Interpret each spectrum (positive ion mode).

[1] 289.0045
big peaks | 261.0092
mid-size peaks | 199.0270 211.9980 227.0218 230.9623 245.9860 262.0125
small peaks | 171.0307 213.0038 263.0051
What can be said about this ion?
Neutral losses: CO to 261.0092. Ion C11H13O3S3+, likely [M+H]+ of C11H12O3S3; structure open. RT = 7.1 min.
Chance of each structure for C11H14O4S3 [M+H-H2O]+: CSc1c(O)c(SC)c(SC)c(O)c1CC(=O)O, p=0.11 | not listed, p=0.89

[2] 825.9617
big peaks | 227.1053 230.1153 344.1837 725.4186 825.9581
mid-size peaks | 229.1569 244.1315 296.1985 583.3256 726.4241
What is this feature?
Not annotated. RT = 7.1 min

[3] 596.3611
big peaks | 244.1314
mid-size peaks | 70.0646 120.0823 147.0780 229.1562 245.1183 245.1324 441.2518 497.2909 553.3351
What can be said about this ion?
Small ions: 120.0823 C8H10N+, 70.0646 C4H8N+. RT = 7.1 min

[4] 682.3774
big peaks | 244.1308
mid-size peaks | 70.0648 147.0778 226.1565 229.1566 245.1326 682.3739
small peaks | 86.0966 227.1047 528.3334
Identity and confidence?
Small ions: 86.0966 C5H12N+, 70.0648 C4H8N+. RT = 7.0 min

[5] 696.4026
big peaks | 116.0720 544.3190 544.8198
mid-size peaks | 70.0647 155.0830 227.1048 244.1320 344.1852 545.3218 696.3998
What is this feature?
Best ion formula, uncertain: C32H54N7O10+. A better scan would help confirm this. RT = 7.1 min

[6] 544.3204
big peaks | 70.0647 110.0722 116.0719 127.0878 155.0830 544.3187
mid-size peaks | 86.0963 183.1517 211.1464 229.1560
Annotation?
Small ions: 127.0878 C6H11N2O+, 116.0719 C5H10NO2+, 70.0647 C4H8N+. RT = 7.0 min

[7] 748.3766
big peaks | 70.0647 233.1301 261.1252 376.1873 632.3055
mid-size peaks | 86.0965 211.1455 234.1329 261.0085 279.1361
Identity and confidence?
Ion C39H51N6O9+, likely [M+H]+ of C39H50N6O9; structure open. What was isolated is the M+1 isotope of that ion. RT = 6.9 min

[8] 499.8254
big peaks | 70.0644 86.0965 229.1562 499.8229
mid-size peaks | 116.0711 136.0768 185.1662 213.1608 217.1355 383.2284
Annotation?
Small ions: 116.0711 C5H10NO2+, 86.0965 C5H12N+, 70.0644 C4H8N+. RT = 6.9 min

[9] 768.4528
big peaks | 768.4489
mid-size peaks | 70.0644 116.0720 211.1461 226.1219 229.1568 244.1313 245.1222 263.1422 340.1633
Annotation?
Small ions: 116.0720 C5H10NO2+, 70.0644 C4H8N+. RT = 7.1 min

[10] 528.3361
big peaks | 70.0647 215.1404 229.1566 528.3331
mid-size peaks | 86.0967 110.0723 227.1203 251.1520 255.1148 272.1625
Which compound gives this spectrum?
Small ions: 86.0967 C5H12N+, 70.0647 C4H8N+. RT = 6.9 min

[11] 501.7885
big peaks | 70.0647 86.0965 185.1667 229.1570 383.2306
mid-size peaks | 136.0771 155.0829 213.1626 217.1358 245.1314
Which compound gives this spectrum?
Small ions: 136.0771 C8H10NO+, 86.0965 C5H12N+, 70.0647 C4H8N+. RT = 7.1 min

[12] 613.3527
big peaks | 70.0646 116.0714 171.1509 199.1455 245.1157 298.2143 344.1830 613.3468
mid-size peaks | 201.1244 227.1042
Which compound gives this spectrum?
Small ions: 171.1509 C9H19N2O+, 116.0714 C5H10NO2+, 70.0646 C4H8N+. RT = 6.9 min

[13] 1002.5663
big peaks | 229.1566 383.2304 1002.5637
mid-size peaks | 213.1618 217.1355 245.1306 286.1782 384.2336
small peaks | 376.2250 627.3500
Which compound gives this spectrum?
Best ion formula, uncertain: C52H76N9O11+. RT = 7.0 min

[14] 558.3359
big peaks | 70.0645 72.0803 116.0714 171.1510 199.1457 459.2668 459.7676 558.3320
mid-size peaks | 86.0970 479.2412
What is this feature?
Small ions: 171.1510 C9H19N2O+, 116.0714 C5H10NO2+, 70.0645 C4H8N+. RT = 6.9 min

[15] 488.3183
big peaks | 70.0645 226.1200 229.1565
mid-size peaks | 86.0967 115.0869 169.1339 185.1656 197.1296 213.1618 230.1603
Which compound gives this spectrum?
Small ions: 115.0869 C5H11N2O+, 86.0967 C5H12N+, 70.0645 C4H8N+. RT = 6.9 min

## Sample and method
Species: Burkholderia
MS platform: impact
Sample: extract: solid-phase extraction; medium: LB; time: 24 h; strain: Burkholderia cenocepacia J2315
Dataset: Burkholderia trimethoprim LB
Keywords: Burkholderia, Trimethoprim
